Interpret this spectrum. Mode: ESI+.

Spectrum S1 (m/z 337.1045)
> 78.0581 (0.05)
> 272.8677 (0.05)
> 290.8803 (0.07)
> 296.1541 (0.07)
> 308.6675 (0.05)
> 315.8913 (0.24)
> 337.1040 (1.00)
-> The ion is C18H18NaO5+. This ion alone may not settle the call. RT = 483 s

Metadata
Listed for the study as a whole: Homo sapiens, environmental samples
Mass spectrometer: Orbitrap (Q-Exactive)
Study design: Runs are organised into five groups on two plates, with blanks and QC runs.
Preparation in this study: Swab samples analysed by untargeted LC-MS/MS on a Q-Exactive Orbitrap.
Sample: material: swab
